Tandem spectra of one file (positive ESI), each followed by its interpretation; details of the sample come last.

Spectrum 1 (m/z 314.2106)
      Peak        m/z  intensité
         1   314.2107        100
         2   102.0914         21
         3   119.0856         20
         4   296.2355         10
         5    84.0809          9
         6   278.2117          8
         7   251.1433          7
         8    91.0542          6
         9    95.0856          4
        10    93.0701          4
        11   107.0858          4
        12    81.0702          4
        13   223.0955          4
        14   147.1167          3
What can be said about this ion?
Small ions: 147.1167 C11H15+, 119.0856 C9H11+, 107.0858 C8H11+, 102.0914 C5H12NO+, 95.0856 C7H11+, 93.0701 C7H9+, 91.0542 C7H7+, 84.0809 C5H10N+, 81.0702 C6H9+. Commonly read as 91.0542 (benzyl or tropylium), 84.0809 (lysine or pipecolate immonium), though other structures fit. Eluted at 7.7 min.

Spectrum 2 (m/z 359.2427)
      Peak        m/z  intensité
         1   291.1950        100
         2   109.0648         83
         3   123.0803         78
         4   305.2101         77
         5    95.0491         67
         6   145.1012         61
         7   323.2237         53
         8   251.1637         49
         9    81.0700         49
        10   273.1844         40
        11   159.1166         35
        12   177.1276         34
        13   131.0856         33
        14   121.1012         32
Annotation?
Small ions: 159.1166 C12H15+, 145.1012 C11H13+, 131.0856 C10H11+, 123.0803 C8H11O+, 121.1012 C9H13+, 109.0648 C7H9O+, 95.0491 C6H7O+, 81.0700 C6H9+. Eluted at 8.0 min.

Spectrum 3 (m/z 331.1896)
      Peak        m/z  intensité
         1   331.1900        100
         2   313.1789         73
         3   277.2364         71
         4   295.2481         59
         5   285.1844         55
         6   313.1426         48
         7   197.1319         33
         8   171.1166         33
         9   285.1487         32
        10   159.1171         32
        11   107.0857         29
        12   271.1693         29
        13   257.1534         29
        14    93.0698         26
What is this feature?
Small ions: 171.1166 C13H15+, 159.1171 C12H15+, 107.0857 C8H11+, 93.0698 C7H9+. Eluted at 7.9 min.

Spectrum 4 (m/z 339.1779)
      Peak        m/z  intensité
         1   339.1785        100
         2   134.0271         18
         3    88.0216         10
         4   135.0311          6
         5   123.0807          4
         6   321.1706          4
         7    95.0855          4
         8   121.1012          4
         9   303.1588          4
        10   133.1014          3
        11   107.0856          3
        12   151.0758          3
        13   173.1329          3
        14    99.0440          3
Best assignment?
Small ions: 173.1329 C13H17+, 133.1014 C10H13+, 123.0807 C8H11O+, 121.1012 C9H13+, 107.0856 C8H11+, 99.0440 C5H7O2+, 95.0855 C7H11+. Eluted at 7.9 min.

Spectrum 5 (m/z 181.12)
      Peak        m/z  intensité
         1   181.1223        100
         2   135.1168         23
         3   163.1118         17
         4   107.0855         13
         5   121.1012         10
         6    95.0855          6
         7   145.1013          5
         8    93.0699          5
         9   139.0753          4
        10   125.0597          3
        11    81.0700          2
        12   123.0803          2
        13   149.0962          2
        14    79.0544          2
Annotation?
Small ions: 123.0803 C8H11O+, 107.0855 C8H11+. Eluted at 7.8 min.

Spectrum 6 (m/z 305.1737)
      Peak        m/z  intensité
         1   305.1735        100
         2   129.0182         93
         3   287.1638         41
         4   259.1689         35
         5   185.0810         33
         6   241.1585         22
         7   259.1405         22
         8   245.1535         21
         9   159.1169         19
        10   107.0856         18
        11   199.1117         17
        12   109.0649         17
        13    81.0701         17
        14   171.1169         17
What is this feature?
Small ions: 171.1169 C13H15+, 159.1169 C12H15+, 129.0182 C5H5O4+, 109.0649 C7H9O+, 107.0856 C8H11+, 81.0701 C6H9+. Eluted at 7.8 min.

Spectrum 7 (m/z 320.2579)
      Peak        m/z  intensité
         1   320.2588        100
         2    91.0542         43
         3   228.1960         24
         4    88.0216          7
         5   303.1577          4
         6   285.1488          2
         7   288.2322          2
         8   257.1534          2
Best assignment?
Small ions: 91.0542 C7H7+. Commonly read as 91.0542 (benzyl or tropylium), though other structures fit. Eluted at 7.7 min.

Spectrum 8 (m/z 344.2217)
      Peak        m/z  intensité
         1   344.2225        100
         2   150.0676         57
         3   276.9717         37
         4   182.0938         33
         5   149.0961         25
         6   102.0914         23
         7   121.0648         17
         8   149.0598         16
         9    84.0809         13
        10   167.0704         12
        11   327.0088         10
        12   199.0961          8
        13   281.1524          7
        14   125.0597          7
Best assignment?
Small ions: 167.0704 C9H11O3+, 149.0961 C10H13O+, 125.0597 C7H9O2+, 121.0648 C8H9O+, 102.0914 C5H12NO+, 84.0809 C5H10N+. Commonly read as 84.0809 (lysine or pipecolate immonium), though other structures fit. Eluted at 7.6 min.

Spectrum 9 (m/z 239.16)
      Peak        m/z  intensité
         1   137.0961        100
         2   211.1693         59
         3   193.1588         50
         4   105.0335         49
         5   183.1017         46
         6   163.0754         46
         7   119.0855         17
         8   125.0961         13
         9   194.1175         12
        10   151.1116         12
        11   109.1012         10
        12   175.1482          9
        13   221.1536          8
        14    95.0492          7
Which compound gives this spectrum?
Unassigned. Eluted at 7.6 min.

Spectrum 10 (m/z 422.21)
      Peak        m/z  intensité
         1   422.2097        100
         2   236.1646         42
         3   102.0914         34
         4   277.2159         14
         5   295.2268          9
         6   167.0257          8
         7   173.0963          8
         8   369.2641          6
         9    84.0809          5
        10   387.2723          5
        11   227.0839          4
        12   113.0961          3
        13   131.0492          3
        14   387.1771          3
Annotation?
Small ions: 113.0961 C7H13O+, 102.0914 C5H12NO+, 84.0809 C5H10N+. Eluted at 7.7 min.

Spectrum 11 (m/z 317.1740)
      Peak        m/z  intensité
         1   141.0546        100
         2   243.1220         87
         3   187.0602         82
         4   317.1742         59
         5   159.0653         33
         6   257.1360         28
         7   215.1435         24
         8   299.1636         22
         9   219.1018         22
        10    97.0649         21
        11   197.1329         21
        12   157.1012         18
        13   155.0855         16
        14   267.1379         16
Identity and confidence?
Small ions: 159.0653 C7H11O4+, 157.1012 C12H13+, 155.0855 C12H11+, 141.0546 C7H9O3+, 97.0649 C6H9O+. Eluted at 7.7 min.

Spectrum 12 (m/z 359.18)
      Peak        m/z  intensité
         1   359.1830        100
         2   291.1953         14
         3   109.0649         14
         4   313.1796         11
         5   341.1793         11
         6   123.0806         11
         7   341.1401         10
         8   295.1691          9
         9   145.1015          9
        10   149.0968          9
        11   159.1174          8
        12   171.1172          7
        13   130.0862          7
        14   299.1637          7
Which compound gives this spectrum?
Small ions: 171.1172 C13H15+, 159.1174 C12H15+, 145.1015 C11H13+, 130.0862 C6H12NO2+, 123.0806 C8H11O+, 109.0649 C7H9O+. Eluted at 7.8 min.

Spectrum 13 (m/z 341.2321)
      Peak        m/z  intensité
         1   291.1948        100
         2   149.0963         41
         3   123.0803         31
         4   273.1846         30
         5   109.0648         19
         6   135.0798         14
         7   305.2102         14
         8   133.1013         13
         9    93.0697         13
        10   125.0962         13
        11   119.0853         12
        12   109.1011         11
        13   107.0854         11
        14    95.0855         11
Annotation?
Small ions: 149.0963 C10H13O+, 133.1013 C10H13+, 125.0962 C8H13O+, 123.0803 C8H11O+, 119.0853 C9H11+, 109.1011 C8H13+, 109.0648 C7H9O+, 107.0854 C8H11+, 95.0855 C7H11+, 93.0697 C7H9+. Eluted at 7.6 min.

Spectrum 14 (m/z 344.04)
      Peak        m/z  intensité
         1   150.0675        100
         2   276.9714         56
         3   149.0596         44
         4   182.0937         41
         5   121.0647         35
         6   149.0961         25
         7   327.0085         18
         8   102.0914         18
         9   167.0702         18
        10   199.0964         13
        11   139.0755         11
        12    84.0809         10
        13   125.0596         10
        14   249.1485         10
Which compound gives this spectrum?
Small ions: 139.0755 C8H11O2+, 125.0596 C7H9O2+, 121.0647 C8H9O+, 102.0914 C5H12NO+, 84.0809 C5H10N+. Eluted at 7.6 min.

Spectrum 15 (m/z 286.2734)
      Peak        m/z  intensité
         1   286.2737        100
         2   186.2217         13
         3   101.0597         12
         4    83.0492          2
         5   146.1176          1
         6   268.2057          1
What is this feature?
Small ions: 146.1176 C7H16NO2+, 101.0597 C5H9O2+, 83.0492 C5H7O+. Eluted at 8.0 min.

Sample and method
Source given for the study: environmental samples
MS platform: Q Exactive
Preparation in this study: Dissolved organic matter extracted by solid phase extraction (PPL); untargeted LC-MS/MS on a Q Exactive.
Run details: material: coral reef dissolved organic matter (PPL extract); extract: solid phase extraction PPL; setting: coral reef incubation experiment
Dataset: Coral reef DOM - REACTOME Hawaii 2017
Accession: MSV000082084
